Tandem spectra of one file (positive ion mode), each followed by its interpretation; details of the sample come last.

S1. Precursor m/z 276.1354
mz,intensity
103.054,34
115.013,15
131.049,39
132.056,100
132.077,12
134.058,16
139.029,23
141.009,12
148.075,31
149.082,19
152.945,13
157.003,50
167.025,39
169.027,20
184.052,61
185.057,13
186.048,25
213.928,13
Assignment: Reads as calcium adduct ion (CaC10H24N2O4+). Confidence 0.52. It comes off at 54 s.

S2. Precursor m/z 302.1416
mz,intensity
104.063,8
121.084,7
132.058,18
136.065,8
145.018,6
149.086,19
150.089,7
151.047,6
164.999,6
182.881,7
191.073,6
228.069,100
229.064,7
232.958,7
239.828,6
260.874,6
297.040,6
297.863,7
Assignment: Likely Sulfonterol, CC(C)(C)NCC(O)c1ccc(O)c(CS(C)(=O)=O)c1 (C14H23NO4S, [M+H]+). Confidence 0.81. It comes off at 129 s.
Chance of each structure for C14H23NO4S [M+H]+: Sulfonterol, CC(C)(C)NCC(O)c1ccc(O)c(CS(C)(=O)=O)c1 (81%); not listed (19%)
Peak assignments: 228.069 C10H14NO3S+ (loss of C4H10O); 191.073 C8H15O3S+ (loss of C6H9NO); 164.999 C8H5O2S+ (loss of C6H19NO2)

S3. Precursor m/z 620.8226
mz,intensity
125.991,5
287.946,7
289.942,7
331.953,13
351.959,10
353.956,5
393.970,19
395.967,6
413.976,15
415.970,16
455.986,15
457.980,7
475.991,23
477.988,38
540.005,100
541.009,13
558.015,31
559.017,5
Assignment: Likely inorganic or metal-containing ion. Confidence 0.80. It comes off at 165 s.

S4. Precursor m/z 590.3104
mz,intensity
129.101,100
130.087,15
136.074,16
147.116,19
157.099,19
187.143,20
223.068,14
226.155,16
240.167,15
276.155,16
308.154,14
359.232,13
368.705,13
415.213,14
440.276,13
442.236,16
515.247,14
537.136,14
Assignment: Small ions: 147.116 C11H15+, 130.087 C6H12NO2+. It comes off at 172 s.

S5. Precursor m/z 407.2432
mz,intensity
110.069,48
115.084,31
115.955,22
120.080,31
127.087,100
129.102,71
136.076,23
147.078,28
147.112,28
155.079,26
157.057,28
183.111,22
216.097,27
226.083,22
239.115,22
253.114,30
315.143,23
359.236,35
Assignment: Small ions: 147.112 C6H15N2O2+. It comes off at 178 s.

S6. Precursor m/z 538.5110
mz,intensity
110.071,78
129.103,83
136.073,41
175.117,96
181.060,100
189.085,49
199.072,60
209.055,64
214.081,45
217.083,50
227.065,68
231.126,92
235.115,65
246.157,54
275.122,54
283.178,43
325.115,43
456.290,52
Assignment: Not annotated. It comes off at 188 s.

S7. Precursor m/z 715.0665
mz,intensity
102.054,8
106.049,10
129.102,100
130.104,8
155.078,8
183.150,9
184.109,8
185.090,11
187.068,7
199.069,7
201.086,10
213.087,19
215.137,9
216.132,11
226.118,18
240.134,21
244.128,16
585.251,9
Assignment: Small ions: 106.049 C3H8NO3+, 102.054 C4H8NO2+. It comes off at 219 s.

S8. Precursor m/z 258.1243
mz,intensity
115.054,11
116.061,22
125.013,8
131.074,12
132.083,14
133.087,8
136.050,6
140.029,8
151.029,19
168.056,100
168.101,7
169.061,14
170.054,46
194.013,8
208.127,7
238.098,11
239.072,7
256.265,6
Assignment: Likely formula C13H20ClNO2 ([M+H]+, ion C13H21ClNO2+). Class: Benzene and substituted derivatives. Confidence 0.89. It comes off at 227 s.
Chance of each structure for C13H20ClNO2 [M+H]+: CC(NC(C)(C)CO)C(O)c1cccc(Cl)c1 (39%); not listed (61%)
Peak assignments: 168.101 C9H14NO2+ (loss of C4H7Cl); 168.056 C9H11ClN+ (loss of C4H10O2); 115.054 C9H7+ (loss of C4H14ClNO2)

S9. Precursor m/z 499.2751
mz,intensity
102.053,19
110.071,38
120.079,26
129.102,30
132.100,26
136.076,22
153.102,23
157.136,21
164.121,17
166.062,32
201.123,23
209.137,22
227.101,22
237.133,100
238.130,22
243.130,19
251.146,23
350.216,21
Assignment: Small ions: 136.076 C8H10NO+. It comes off at 230 s.

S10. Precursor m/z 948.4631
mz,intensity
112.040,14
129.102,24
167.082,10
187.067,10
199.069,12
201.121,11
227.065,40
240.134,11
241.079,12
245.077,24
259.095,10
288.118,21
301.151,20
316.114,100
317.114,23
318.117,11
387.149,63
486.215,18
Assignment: Small ions: 112.040 C5H6NO2+. It comes off at 231 s.

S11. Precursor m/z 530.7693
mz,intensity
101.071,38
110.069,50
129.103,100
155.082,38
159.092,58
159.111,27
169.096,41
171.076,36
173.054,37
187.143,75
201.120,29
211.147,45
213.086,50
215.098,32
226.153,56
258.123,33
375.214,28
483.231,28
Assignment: Small ions: 173.054 C6H9N2O4+, 101.071 C4H9N2O+. It comes off at 256 s.

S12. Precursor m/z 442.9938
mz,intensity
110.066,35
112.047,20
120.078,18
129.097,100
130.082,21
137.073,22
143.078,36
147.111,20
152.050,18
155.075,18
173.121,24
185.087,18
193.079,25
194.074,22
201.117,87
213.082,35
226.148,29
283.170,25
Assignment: Unassigned. It comes off at 269 s.

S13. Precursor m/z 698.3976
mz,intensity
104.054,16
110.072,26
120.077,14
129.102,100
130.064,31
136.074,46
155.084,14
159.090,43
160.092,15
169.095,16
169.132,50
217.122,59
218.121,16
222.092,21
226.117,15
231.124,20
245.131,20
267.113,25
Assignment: Not annotated. It comes off at 278 s.

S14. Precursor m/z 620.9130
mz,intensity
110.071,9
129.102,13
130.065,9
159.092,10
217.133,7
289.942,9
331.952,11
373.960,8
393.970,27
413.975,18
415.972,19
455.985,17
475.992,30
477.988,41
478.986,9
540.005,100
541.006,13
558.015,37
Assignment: Likely inorganic or metal-containing ion. Confidence 0.80. It comes off at 280 s.

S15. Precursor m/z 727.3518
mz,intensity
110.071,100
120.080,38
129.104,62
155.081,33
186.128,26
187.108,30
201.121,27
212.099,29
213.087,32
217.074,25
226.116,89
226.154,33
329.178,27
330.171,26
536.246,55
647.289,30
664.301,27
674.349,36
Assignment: Unassigned. It comes off at 281 s.

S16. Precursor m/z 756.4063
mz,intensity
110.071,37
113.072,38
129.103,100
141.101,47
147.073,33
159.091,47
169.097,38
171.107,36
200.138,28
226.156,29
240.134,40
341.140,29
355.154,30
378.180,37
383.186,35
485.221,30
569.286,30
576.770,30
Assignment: Small ions: 113.072 C5H9N2O+. It comes off at 282 s.

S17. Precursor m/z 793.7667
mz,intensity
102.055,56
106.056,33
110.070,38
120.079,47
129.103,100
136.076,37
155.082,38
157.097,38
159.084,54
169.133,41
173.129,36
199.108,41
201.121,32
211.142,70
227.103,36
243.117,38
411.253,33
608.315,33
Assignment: Small ions: 136.076 C8H10NO+, 102.055 C4H8NO2+. It comes off at 287 s.

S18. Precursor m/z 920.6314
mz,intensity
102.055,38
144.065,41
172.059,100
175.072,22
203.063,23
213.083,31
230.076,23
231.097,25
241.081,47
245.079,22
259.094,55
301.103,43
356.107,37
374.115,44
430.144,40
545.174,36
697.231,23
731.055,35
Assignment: Small ions: 102.055 C4H8NO2+. It comes off at 289 s.

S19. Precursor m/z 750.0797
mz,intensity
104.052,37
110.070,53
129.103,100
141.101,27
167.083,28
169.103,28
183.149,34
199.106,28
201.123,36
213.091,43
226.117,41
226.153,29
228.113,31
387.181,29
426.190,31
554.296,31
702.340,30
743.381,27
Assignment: No annotation. It comes off at 292 s.

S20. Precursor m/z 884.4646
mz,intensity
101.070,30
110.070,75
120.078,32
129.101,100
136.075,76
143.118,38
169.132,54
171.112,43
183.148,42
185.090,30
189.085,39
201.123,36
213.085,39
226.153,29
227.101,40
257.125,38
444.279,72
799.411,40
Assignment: Small ions: 101.070 C4H9N2O+. It comes off at 296 s.

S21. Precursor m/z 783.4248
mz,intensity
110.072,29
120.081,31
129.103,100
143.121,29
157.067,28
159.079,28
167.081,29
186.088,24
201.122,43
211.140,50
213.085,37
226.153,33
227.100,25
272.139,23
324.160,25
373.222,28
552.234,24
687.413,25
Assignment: Not annotated. It comes off at 297 s.

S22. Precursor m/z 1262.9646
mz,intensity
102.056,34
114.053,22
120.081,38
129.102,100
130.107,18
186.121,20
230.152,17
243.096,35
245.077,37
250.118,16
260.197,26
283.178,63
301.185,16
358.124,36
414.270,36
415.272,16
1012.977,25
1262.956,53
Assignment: Small ions: 102.056 C4H8NO2+. It comes off at 304 s.

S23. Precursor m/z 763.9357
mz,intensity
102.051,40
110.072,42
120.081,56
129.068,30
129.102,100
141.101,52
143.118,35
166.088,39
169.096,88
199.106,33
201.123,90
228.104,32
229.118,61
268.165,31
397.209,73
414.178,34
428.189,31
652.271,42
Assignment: Unknown. It comes off at 308 s.

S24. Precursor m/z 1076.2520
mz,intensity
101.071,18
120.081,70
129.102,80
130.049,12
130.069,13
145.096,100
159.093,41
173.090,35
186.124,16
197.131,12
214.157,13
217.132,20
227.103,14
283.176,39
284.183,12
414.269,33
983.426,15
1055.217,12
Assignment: Small ions: 145.096 C6H13N2O2+, 101.071 C4H9N2O+. It comes off at 311 s.

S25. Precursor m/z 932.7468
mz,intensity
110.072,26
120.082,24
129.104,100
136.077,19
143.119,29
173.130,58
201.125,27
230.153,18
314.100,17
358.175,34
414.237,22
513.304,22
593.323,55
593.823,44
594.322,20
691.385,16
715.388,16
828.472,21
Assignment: Small ions: 143.119 C7H15N2O+, 136.077 C8H10NO+. It comes off at 326 s.

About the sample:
Source: Homo sapiens
Instrument: maXis
Method: aqueous extract, maXis
Material: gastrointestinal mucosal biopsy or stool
Dataset: Human dataset
